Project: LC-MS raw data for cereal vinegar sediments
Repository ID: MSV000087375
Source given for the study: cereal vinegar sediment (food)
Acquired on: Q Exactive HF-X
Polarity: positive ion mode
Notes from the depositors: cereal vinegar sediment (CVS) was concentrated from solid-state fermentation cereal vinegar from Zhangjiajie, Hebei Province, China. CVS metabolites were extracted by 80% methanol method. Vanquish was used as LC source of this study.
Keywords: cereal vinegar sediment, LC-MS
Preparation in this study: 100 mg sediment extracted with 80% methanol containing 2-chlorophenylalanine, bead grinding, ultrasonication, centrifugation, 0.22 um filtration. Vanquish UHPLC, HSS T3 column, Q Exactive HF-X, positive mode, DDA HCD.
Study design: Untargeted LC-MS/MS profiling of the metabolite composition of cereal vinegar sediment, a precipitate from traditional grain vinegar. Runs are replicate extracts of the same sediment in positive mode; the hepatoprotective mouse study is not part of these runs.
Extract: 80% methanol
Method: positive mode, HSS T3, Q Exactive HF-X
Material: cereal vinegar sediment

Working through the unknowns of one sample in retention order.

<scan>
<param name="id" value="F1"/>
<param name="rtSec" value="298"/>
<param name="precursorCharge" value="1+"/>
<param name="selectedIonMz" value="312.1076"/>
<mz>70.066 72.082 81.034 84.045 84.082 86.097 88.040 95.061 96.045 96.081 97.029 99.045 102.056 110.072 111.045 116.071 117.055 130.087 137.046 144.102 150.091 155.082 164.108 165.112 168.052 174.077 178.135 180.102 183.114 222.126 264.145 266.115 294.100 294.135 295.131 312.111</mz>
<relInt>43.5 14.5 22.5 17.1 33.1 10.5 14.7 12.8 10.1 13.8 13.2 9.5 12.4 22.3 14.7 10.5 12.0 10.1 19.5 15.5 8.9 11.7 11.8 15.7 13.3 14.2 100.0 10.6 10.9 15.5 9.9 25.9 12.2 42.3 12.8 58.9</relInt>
<ann>"C4H8N+" "C4H10N+" "C5H5O+" "C4H6NO+" "C5H10N+" "C5H12N+" "C3H6NO2+" "" "C5H6NO+" "C6H10N+" "C5H5O2+" "C5H7O2+" "C4H8NO2+" "" "C6H7O2+" "C5H10NO2+" "C5H9O3+" "C6H12NO2+" "" "C7H14NO2+" "C9H12NO+" "" "C10H14NO+" "" "" "C7H12NO4+" "" "C10H14NO2+" "" "C13H18O3+•" "" "" "" "" "" "precursor"</ann>
</scan>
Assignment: Tentative composition C14H18NO7+. Another ion of the same compound would help confirm this. Confidence 0.66.

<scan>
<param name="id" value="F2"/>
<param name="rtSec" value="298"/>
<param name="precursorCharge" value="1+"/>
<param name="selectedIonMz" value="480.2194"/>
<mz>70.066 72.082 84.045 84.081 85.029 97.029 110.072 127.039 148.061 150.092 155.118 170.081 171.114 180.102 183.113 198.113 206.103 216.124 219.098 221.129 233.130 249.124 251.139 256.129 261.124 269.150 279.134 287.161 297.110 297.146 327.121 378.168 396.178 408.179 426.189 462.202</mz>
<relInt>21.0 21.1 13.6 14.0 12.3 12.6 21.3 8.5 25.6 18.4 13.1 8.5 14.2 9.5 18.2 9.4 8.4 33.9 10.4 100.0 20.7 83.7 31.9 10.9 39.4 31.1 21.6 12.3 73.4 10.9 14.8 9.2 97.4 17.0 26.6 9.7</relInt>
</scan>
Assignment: Precursor loses 3 H2O to 426.189. Small ions: 171.114 C8H15N2O2+, 150.092 C9H12NO+, 148.061 C5H10NO4+, 127.039 C6H7O3+, 110.072 C5H8N3+, 97.029 C5H5O2+, 85.029 C4H5O2+, 84.081 C5H10N+, 84.045 C4H6NO+, 72.082 C4H10N+, 70.066 C4H8N+. Possible markers: 110.072 (histidine immonium), 70.066 (proline immonium). No formula scored well. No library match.

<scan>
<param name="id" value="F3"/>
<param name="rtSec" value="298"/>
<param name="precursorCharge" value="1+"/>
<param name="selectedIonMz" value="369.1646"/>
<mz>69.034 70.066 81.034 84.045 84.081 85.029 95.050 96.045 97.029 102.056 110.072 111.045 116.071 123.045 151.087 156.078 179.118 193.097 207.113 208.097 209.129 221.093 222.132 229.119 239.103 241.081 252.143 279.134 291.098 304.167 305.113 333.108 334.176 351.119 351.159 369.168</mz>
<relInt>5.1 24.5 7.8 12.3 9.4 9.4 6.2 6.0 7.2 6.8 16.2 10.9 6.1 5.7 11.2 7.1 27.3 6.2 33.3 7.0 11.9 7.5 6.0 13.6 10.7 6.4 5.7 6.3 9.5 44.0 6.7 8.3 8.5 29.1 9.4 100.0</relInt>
<ann>"C4H5O+" "C4H8N+" "C5H5O+" "C4H6NO+" "C5H10N+" "C4H5O2+" "C6H7O+" "C5H6NO+" "C5H5O2+" "C4H8NO2+" "" "C6H7O2+" "C5H10NO2+" "C7H7O2+" "C8H11N2O+" "" "C10H15N2O+" "C10H13N2O2+" "C11H15N2O2+" "C11H14NO3+" "C11H17N2O2+" "C11H13N2O3+" "" "C10H17N2O4+" "C11H15N2O4+" "" "" "" "C14H15N2O5+ (loss of C3H10O2)" "" "" "" "" "" "" "precursor"</ann>
</scan>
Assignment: Tentative composition C17H25N2O7+. The call may need more than this one scan. Confidence 0.61.

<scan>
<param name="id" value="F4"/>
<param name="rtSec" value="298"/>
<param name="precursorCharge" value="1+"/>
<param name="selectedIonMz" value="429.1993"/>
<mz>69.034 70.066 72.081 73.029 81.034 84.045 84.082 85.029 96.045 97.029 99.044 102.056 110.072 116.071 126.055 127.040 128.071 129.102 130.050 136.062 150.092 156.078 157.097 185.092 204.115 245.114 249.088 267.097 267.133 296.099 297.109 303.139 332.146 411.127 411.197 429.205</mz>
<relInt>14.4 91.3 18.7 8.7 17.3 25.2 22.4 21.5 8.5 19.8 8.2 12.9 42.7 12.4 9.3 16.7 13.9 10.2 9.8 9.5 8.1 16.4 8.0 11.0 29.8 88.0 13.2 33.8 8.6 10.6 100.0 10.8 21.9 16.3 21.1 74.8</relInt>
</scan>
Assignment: Small ions: 156.078 C6H10N3O2+, 150.092 C9H12NO+, 127.040 C6H7O3+, 126.055 C6H8NO2+, 116.071 C5H10NO2+, 110.072 C5H8N3+, 102.056 C4H8NO2+, 99.044 C5H7O2+, 97.029 C5H5O2+, 96.045 C5H6NO+, 85.029 C4H5O2+, 84.082 C5H10N+, 84.045 C4H6NO+, 81.034 C5H5O+, 73.029 C3H5O2+, 72.081 C4H10N+, 70.066 C4H8N+, 69.034 C4H5O+. Possible markers: 110.072 (histidine immonium), 84.082 (lysine or pipecolate immonium), 84.045 (glutamate or glutamine fragment). No formula scored well. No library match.

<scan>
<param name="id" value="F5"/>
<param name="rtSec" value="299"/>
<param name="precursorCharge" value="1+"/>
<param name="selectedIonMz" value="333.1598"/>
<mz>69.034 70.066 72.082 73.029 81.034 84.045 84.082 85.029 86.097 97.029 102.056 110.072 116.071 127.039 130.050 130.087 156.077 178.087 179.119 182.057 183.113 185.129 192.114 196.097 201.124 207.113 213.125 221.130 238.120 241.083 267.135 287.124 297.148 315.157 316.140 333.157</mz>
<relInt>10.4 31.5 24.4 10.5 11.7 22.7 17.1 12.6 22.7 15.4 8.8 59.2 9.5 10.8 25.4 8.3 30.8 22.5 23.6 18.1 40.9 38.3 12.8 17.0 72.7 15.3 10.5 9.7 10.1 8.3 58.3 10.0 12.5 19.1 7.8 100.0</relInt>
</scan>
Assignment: Small ions: 156.077 C6H10N3O2+, 130.087 C6H12NO2+, 130.050 C5H8NO3+, 127.039 C6H7O3+, 116.071 C5H10NO2+, 110.072 C5H8N3+, 102.056 C4H8NO2+, 97.029 C5H5O2+, 86.097 C5H12N+, 85.029 C4H5O2+, 84.082 C5H10N+, 84.045 C4H6NO+, 81.034 C5H5O+, 73.029 C3H5O2+, 72.082 C4H10N+, 70.066 C4H8N+, 69.034 C4H5O+. Possible markers: 110.072 (histidine immonium), 86.097 (leucine or isoleucine immonium), 84.082 (lysine or pipecolate immonium). No formula scored well. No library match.

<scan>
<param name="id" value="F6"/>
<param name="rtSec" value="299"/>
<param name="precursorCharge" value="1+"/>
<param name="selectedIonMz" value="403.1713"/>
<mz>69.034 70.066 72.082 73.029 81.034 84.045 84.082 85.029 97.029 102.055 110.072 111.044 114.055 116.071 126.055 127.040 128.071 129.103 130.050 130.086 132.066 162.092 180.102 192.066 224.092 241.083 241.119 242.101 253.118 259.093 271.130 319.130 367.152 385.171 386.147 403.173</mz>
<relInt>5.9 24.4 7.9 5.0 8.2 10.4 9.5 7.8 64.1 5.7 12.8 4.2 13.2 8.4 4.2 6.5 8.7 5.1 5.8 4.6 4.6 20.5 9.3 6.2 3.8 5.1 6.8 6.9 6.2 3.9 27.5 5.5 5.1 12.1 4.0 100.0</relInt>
<ann>"C4H5O+" "C4H8N+" "C4H10N+" "C3H5O2+" "C5H5O+" "C4H6NO+" "C5H10N+" "C4H5O2+" "C5H5O2+" "C4H8NO2+" "" "C6H7O2+" "C5H8NO2+" "C5H10NO2+" "C6H8NO2+" "C6H7O3+" "C6H10NO2+" "C6H13N2O+" "C5H8NO3+" "C6H12NO2+" "C5H10NO3+" "C10H12NO+" "C10H14NO2+" "C10H10NO3+" "C11H14NO4+" "C10H13N2O5+" "C11H17N2O4+" "" "" "C10H15N2O6+" "C12H19N2O5+" "C16H19N2O5+ (loss of CH8O4)" "C17H23N2O7+ (loss of 2 H2O)" "" "C17H24NO9+ (loss of NH3)" "precursor"</ann>
</scan>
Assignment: Tentative composition C17H27N2O9+. Another ion of the same compound would help confirm this. Confidence 0.88.

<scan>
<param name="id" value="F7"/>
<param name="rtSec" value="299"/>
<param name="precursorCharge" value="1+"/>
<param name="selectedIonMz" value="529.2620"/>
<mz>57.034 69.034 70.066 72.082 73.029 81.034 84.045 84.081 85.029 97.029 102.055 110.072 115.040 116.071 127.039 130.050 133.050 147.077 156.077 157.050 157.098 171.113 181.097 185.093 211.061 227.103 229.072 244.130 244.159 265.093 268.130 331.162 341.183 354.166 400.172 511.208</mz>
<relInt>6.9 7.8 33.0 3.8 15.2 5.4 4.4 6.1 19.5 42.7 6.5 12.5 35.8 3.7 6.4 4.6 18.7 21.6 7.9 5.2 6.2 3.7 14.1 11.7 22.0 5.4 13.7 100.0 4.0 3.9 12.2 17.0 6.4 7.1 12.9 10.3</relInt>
<ann>"C3H5O+" "C4H5O+" "C4H8N+" "" "C3H5O2+" "C5H5O+" "C4H6NO+" "C5H10N+" "C4H5O2+" "C5H5O2+" "C4H8NO2+" "C5H8N3+" "C5H7O3+" "" "C6H7O3+" "C5H8NO3+" "C5H9O4+" "C5H11N2O3+" "C6H10N3O2+" "C7H9O4+" "C7H13N2O2+" "" "C9H13N2O2+" "C8H13N2O3+" "C10H11O5+" "C10H15N2O4+" "C10H13O6+" "C10H18N3O4+" "" "" "C12H18N3O4+" "C13H23N4O6+" "" "" "C17H26N3O8+" ""</ann>
</scan>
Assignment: Tentative composition C22H37N6O9+. The call may need more than this one scan. Confidence 0.64.

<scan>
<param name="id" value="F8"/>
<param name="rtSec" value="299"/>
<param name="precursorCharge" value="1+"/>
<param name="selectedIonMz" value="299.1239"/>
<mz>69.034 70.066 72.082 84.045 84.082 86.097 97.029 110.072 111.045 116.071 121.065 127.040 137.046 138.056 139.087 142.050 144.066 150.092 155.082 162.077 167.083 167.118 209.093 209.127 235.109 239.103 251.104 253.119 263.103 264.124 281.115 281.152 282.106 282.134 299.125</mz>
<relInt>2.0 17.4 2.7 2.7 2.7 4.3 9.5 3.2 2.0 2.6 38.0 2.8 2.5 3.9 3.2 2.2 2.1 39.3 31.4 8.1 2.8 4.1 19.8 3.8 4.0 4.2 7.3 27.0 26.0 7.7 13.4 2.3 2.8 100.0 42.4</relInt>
<ann>"" "C4H8N+" "" "" "" "C5H12N+" "C5H5O2+" "" "" "" "C8H9O+" "" "" "" "" "" "" "C9H12NO+" "C7H11N2O2+" "C6H12NO4+" "" "C9H15N2O+" "C10H13N2O3+ (loss of C3H6O3)" "" "C12H15N2O3+ (loss of CH2O2 + H2O)" "C11H15N2O4+ (loss of C2H4O2)" "C12H15N2O4+ (loss of CH4O2)" "C12H17N2O4+ (loss of CH2O2)" "C13H15N2O4+ (loss of 2 H2O)" "" "C13H17N2O5+ (loss of H2O)" "" "" "" "precursor"</ann>
</scan>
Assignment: Tentative composition C13H19N2O6+. Another ion of the same compound would help confirm this. Confidence 0.86.

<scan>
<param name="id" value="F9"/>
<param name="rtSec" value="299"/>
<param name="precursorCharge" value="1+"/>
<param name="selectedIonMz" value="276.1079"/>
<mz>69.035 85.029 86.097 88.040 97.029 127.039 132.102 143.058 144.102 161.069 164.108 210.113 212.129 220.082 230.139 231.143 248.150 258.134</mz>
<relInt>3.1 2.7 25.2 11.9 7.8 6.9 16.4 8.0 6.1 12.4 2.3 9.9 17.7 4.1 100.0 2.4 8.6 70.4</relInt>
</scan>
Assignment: Tentative composition C11H18NO7+. Another ion of the same compound would help confirm this. Much of the strong signal is not assigned to this ion.

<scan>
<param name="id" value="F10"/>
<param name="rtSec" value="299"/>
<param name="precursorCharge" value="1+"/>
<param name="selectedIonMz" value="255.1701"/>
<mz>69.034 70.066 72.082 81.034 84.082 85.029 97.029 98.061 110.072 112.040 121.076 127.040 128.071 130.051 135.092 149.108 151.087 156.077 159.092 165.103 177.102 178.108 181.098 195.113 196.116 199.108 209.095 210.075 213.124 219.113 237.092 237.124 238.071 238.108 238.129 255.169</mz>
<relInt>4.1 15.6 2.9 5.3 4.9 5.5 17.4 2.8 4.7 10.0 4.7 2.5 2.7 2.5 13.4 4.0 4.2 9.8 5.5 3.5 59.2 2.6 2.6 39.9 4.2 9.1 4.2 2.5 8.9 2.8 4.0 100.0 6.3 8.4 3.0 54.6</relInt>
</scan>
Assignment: Small ions: 135.092 C8H11N2+, 112.040 C5H6NO2+, 97.029 C5H5O2+, 85.029 C4H5O2+, 81.034 C5H5O+, 70.066 C4H8N+. Possible markers: 70.066 (proline immonium). No formula scored well. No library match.

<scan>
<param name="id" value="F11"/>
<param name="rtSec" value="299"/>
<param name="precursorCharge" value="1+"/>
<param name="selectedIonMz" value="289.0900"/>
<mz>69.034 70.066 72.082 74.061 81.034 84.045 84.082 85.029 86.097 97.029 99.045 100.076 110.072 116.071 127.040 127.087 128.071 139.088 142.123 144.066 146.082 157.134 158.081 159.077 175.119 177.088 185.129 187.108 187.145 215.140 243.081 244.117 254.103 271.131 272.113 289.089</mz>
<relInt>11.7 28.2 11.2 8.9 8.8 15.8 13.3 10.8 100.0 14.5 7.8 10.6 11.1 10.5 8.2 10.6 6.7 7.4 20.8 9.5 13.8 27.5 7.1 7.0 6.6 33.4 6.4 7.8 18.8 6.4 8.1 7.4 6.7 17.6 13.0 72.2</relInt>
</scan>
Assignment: Small ions: 159.077 C6H11N2O3+, 146.082 C6H12NO3+, 144.066 C6H10NO3+, 139.088 C7H11N2O+, 127.087 C6H11N2O+, 127.040 C6H7O3+, 116.071 C5H10NO2+, 110.072 C5H8N3+, 100.076 C5H10NO+, 99.045 C5H7O2+, 97.029 C5H5O2+, 86.097 C5H12N+, 85.029 C4H5O2+, 84.082 C5H10N+, 84.045 C4H6NO+, 81.034 C5H5O+, 74.061 C3H8NO+, 72.082 C4H10N+, 70.066 C4H8N+, 69.034 C4H5O+. Possible markers: 86.097 (leucine or isoleucine immonium), 84.045 (glutamate or glutamine fragment), 70.066 (proline immonium). No formula scored well. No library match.

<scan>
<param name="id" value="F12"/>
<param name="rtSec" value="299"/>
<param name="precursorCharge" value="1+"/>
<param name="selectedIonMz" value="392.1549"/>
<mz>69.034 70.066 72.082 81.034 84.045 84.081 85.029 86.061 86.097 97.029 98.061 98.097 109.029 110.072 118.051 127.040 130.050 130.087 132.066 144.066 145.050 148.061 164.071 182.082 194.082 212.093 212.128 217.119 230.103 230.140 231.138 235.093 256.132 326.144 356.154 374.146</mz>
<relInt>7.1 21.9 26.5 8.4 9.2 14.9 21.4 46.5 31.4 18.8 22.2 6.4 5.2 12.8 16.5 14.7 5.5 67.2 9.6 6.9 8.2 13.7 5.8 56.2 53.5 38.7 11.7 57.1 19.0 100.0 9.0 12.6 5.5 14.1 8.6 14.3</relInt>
<ann>"C4H5O+" "C4H8N+" "C4H10N+" "C5H5O+" "C4H6NO+" "C5H10N+" "C4H5O2+" "C4H8NO+" "C5H12N+" "C5H5O2+" "C5H8NO+" "C6H12N+" "C6H5O2+" "" "C4H8NO3+" "C6H7O3+" "C5H8NO3+" "C6H12NO2+" "C5H10NO3+" "C6H10NO3+" "C6H9O4+" "C5H10NO4+" "C9H10NO2+" "C9H12NO3+" "C10H12NO3+" "C10H14NO4+" "" "" "C10H16NO5+" "C11H20NO4+" "C15H19O2+" "" "" "" "" "C16H24NO9+ (loss of H2O)"</ann>
</scan>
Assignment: Tentative composition C16H26NO10+. Confidence 0.84.

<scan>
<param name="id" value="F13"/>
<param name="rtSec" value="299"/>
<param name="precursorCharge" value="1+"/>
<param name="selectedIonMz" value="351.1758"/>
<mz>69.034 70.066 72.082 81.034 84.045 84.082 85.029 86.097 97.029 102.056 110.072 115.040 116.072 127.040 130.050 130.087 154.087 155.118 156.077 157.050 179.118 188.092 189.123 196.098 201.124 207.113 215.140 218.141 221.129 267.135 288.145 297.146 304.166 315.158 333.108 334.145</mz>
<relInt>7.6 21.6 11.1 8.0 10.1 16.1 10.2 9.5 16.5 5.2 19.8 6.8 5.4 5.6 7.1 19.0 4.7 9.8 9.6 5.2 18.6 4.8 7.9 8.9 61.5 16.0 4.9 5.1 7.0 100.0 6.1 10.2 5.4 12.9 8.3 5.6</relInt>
<ann>"C4H5O+" "C4H8N+" "C4H10N+" "C5H5O+" "C4H6NO+" "C5H10N+" "C4H5O2+" "C5H12N+" "C5H5O2+" "C4H8NO2+" "" "C5H7O3+" "C5H10NO2+" "C6H7O3+" "C5H8NO3+" "C6H12NO2+" "C8H12NO2+" "C8H15N2O+" "" "C7H9O4+" "C10H15N2O+" "C8H14NO4+" "" "" "C9H17N2O3+" "C11H15N2O2+" "C10H19N2O3+" "" "C12H17N2O2+" "C13H19N2O4+ (loss of CH8O4)" "C13H22NO6+ (loss of CH5NO2)" "C14H21N2O5+ (loss of 3 H2O)" "" "" "" ""</ann>
</scan>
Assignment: C14H27N2O8+; most likely C14H26N2O8 as [M+H]+. No structure assigned. Confidence 0.82.

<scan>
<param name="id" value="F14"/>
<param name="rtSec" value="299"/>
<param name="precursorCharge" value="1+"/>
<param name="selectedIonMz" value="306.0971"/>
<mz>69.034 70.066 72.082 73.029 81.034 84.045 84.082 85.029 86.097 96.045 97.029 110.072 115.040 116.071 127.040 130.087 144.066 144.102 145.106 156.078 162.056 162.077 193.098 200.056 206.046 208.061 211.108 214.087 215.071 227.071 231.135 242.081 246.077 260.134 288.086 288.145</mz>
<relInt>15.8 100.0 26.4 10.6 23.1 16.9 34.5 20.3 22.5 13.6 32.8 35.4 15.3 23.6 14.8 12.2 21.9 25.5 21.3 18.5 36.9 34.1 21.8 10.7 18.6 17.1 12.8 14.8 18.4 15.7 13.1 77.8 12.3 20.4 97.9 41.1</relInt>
<ann>"C4H5O+" "C4H8N+" "C4H10N+" "C3H5O2+" "C5H5O+" "C4H6NO+" "C5H10N+" "C4H5O2+" "" "C5H6NO+" "C5H5O2+" "" "C5H7O3+" "C5H10NO2+" "C6H7O3+" "" "C6H10NO3+" "" "" "" "C9H8NO2+" "" "" "C8H10NO5+" "C10H8NO4+" "C10H10NO4+ (loss of C5H6O2)" "" "C13H12NO2+ (loss of C2H4O4)" "C13H11O3+ (loss of C2H5NO3)" "C14H11O3+ (loss of CH5NO3)" "" "C14H12NO3+ (loss of CH2O2 + H2O)" "C13H12NO4+ (loss of C2H4O2)" "" "" ""</ann>
</scan>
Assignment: Tentative composition C15H16NO6+. Confidence 0.61.

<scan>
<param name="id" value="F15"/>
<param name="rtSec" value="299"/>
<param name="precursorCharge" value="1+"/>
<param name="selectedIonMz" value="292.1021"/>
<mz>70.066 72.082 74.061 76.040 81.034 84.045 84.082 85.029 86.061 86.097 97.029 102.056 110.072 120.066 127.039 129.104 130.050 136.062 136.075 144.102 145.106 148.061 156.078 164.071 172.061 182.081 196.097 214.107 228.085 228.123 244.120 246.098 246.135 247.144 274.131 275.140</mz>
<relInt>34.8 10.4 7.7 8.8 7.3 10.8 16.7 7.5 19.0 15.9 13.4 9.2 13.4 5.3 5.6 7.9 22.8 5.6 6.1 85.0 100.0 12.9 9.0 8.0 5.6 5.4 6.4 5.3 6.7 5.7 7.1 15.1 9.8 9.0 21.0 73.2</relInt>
<ann>"C4H8N+" "C4H10N+" "C3H8NO+" "C2H6NO2+" "C5H5O+" "C4H6NO+" "C5H10N+" "C4H5O2+" "C4H8NO+" "C5H12N+" "C5H5O2+" "C4H8NO2+" "" "C4H10NO3+" "C6H7O3+" "" "C5H8NO3+" "" "" "C7H14NO2+" "" "C5H10NO4+" "" "C9H10NO2+" "C7H10NO4+" "C9H12NO3+" "C10H14NO3+ (loss of CH4O5)" "C10H16NO4+ (loss of CH2O4)" "" "" "" "C10H16NO6+ (loss of CH2O2)" "" "" "" ""</ann>
</scan>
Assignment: Tentative composition C11H18NO8+. Another ion of the same compound would help confirm this. Confidence 0.76.

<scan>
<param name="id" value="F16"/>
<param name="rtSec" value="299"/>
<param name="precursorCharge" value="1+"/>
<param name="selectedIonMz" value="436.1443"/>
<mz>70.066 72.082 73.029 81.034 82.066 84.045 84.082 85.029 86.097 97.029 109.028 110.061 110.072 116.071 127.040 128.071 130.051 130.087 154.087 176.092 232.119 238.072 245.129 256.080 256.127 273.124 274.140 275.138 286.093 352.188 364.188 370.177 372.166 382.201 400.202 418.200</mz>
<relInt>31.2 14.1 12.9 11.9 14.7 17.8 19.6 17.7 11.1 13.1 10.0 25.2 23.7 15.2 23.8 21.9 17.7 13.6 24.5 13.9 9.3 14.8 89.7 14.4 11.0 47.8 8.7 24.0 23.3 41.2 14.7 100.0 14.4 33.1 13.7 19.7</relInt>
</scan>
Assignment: Small ions: 154.087 C8H12NO2+, 130.087 C6H12NO2+, 130.051 C5H8NO3+, 128.071 C6H10NO2+, 127.040 C6H7O3+, 116.071 C5H10NO2+, 110.072 C5H8N3+, 110.061 C6H8NO+, 97.029 C5H5O2+, 86.097 C5H12N+, 85.029 C4H5O2+, 84.082 C5H10N+, 84.045 C4H6NO+, 82.066 C5H8N+, 81.034 C5H5O+, 73.029 C3H5O2+, 72.082 C4H10N+, 70.066 C4H8N+. Possible markers: 110.072 (histidine immonium), 84.082 (lysine or pipecolate immonium), 84.045 (glutamate or glutamine fragment). No formula scored well. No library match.
